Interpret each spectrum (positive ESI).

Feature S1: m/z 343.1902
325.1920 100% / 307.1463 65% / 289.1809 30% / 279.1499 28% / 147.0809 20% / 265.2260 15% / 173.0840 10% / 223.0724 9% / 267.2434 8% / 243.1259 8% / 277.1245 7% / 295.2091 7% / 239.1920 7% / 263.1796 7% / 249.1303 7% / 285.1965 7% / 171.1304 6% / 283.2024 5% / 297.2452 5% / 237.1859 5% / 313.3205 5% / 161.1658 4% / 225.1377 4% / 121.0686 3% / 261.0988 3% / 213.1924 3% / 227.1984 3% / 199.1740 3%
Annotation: Composition C21H27O4+; not identified further. This scan alone may not settle the call. Much of the strong signal is not assigned to this ion. Retention 3.0 min.

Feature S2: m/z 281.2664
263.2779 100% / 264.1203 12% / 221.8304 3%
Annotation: Composition C18H34NO+; not identified further. The selected precursor is its M+1 isotope peak. Retention 8.1 min.

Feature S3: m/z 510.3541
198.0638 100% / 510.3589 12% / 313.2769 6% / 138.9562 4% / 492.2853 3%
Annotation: Ion formula probably C25H53NO7P+. Retention 8.7 min.

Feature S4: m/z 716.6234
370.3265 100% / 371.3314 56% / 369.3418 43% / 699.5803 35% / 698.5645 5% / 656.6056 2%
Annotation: Ion formula probably C49H80NO2+. The selected precursor is its M+2 isotope peak. Retention 27.7 min.

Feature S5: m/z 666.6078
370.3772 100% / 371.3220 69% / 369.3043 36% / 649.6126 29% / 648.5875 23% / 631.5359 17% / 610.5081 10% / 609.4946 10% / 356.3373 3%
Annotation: Ion formula probably C45H78NO2+. The selected precursor is its M+2 isotope peak. Retention 27.8 min.

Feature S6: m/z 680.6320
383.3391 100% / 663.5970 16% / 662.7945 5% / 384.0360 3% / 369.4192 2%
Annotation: Ion formula probably C46H82NO2+. Much of the strong signal is not assigned to this ion. Retention 28.6 min.

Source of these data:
Sample origin: Homo sapiens
Study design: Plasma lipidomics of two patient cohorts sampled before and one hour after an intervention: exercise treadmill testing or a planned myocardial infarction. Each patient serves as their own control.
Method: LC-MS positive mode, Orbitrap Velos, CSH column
Extract: modified Folch chloroform/methanol
Material: plasma
Study: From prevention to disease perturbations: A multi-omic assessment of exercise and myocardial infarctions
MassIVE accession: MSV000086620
